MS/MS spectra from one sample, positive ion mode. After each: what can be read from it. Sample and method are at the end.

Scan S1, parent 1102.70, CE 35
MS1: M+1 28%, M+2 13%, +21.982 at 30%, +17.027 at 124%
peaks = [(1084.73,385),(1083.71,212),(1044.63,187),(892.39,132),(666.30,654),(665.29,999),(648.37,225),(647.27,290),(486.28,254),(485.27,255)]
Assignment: Ion formula probably C56H100N3O18+. The call may need more than this one scan. Estimated probability 0.59. Elutes at 952 s.

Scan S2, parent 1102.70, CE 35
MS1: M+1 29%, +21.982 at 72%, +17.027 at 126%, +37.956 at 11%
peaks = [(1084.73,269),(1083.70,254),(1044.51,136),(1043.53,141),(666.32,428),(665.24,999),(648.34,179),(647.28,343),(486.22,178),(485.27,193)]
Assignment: Ion formula probably C56H100N3O18+. The call may need more than this one scan. Estimated probability 0.50. Elutes at 1620 s.

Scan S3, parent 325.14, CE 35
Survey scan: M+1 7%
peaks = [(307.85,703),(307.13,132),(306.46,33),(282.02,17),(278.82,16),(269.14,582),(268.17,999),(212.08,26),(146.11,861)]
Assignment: Ion formula probably C15H21N2O6+. The call may need more than this one scan. Elutes at 820 s.

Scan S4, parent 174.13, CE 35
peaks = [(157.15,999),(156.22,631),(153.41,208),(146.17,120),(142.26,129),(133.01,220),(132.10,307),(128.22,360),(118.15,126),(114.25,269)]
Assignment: Ion formula probably C9H20NS+. The call may need more than this one scan. Elutes at 756 s.

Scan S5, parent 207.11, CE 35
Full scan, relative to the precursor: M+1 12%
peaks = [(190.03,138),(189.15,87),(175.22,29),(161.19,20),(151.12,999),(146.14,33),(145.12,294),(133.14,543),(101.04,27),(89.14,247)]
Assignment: Ion formula probably C11H15N2O2+. The call may need more than this one scan. Elutes at 882 s.

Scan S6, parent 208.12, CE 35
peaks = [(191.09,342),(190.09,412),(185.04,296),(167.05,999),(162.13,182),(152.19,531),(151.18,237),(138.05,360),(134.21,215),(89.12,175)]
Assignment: Ion formula probably C8H18NO5+. The call may need more than this one scan. Elutes at 878 s.

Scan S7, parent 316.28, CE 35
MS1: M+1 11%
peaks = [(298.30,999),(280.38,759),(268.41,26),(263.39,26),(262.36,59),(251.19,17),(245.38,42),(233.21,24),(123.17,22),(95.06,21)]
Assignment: Ion formula probably C18H38NO3+. The call may need more than this one scan. Elutes at 2015 s.

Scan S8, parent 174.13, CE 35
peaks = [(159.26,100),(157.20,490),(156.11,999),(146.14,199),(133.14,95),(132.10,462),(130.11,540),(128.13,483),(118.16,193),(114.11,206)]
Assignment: Ion formula probably C9H20NS+. The call may need more than this one scan. Elutes at 725 s.

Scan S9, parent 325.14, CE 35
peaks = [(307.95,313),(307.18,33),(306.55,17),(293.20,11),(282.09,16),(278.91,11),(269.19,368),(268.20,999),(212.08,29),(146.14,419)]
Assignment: Ion formula probably C15H21N2O6+. The call may need more than this one scan. Elutes at 815 s.

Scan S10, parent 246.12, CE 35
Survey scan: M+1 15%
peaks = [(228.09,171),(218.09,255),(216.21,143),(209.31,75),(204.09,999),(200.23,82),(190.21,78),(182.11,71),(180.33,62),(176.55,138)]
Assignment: Ion formula probably C13H16N3O2+. The call may need more than this one scan. Elutes at 1029 s.

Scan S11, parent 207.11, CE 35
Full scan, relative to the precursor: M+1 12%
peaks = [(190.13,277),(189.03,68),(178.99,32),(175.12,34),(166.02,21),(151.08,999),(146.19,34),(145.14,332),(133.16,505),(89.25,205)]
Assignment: Ion formula probably C11H15N2O2+. The call may need more than this one scan. Elutes at 880 s.

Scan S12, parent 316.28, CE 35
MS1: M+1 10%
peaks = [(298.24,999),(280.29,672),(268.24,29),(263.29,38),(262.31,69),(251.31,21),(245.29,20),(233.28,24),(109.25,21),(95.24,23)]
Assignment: Ion formula probably C18H38NO3+. The call may need more than this one scan. Elutes at 2022 s.

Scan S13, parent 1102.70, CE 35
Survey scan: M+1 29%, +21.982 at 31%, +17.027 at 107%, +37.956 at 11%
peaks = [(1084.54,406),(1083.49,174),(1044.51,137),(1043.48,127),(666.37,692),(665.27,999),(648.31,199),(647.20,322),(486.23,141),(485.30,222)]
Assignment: Ion formula probably C56H100N3O18+. The call may need more than this one scan. Estimated probability 0.57. Elutes at 931 s.

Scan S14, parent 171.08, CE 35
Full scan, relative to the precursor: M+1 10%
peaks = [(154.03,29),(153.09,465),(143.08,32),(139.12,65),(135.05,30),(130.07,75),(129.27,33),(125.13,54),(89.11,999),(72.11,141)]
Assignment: Ion formula probably C7H11N2O3+. The call may need more than this one scan. Elutes at 660 s.

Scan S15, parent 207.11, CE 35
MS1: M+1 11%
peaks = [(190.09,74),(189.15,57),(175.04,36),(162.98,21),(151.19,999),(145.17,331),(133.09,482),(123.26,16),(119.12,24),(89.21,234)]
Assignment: Ion formula probably C11H15N2O2+. The call may need more than this one scan. Elutes at 891 s.

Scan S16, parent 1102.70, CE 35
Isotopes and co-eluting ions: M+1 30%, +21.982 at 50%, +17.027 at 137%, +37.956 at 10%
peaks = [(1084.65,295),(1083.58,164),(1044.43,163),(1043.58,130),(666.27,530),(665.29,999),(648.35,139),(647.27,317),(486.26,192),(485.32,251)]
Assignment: Ion formula probably C56H100N3O18+. The call may need more than this one scan. Estimated probability 0.50. Elutes at 1178 s.

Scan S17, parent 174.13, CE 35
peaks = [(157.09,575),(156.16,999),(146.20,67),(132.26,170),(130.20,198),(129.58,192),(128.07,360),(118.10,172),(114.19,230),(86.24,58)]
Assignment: Ion formula probably C9H20NS+. The call may need more than this one scan. Elutes at 727 s.

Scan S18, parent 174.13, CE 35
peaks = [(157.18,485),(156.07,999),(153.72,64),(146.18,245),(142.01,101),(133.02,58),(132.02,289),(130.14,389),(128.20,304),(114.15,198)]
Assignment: Ion formula probably C9H20NS+. The call may need more than this one scan. Elutes at 724 s.

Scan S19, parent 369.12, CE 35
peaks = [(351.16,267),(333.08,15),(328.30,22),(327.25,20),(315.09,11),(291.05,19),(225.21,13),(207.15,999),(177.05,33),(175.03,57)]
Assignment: Ion formula probably C17H21O9+. The call may need more than this one scan. Elutes at 1142 s.

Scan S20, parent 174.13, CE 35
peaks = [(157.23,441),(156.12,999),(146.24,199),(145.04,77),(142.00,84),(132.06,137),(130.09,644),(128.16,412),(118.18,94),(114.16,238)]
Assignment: Ion formula probably C9H20NS+. The call may need more than this one scan. Elutes at 730 s.

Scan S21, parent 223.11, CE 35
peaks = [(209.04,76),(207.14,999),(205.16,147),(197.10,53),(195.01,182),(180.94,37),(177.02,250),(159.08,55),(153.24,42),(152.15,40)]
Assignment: Ion formula probably C11H15N2O3+. The call may need more than this one scan. Elutes at 732 s.

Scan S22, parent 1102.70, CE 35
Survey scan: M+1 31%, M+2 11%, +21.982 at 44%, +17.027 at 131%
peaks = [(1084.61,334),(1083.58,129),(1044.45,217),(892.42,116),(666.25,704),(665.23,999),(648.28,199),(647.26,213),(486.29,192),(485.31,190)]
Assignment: Ion formula probably C56H100N3O18+. The call may need more than this one scan. Estimated probability 0.56. Elutes at 974 s.

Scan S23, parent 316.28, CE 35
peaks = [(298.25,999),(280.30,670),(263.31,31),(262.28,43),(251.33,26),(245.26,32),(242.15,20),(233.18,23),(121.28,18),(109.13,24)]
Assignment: Ion formula probably C18H38NO3+. The call may need more than this one scan. Elutes at 2014 s.

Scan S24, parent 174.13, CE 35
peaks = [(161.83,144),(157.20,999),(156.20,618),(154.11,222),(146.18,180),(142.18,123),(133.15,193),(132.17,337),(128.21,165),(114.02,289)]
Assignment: Ion formula probably C9H20NS+. The call may need more than this one scan. The spectrum may be mixed. Elutes at 753 s.

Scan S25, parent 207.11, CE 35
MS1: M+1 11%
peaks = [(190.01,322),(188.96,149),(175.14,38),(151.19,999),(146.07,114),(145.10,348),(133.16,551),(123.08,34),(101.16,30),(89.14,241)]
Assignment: Ion formula probably C11H15N2O2+. The call may need more than this one scan. Elutes at 876 s.

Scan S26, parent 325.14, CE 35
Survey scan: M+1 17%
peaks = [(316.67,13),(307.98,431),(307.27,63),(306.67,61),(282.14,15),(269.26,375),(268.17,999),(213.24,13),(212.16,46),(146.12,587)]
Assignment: Ion formula probably C15H21N2O6+. The call may need more than this one scan. Elutes at 818 s.

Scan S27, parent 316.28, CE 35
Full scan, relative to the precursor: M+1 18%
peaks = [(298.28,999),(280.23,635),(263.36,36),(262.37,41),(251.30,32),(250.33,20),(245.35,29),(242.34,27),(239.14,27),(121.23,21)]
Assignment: Ion formula probably C18H38NO3+. The call may need more than this one scan. Elutes at 2019 s.

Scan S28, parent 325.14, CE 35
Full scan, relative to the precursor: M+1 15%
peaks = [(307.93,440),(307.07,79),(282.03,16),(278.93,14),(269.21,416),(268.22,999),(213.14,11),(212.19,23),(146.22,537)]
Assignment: Ion formula probably C15H21N2O6+. The call may need more than this one scan. Elutes at 828 s.

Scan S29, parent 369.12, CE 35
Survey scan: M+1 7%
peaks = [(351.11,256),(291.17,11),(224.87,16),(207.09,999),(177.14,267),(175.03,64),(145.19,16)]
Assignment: Ion formula probably C17H21O9+. The call may need more than this one scan. Elutes at 1138 s.

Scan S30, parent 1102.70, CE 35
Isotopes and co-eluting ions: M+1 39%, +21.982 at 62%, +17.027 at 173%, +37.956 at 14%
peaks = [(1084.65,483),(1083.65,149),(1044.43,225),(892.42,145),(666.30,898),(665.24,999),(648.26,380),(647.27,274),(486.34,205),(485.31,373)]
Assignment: Ion formula probably C56H100N3O18+. The call may need more than this one scan. Estimated probability 0.57. Elutes at 1339 s.

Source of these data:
Organism listed for the study: Brassica oleracea var. capitata
Mass spectrometer: LTQ-FT (Thermo Fisher Scientific)
Sample metadata: organism: Brassica oleracea var. capitata; tissue: leaf; cultivar: YR Seisyun
Dataset: Effect of compost for cabbage metabolites
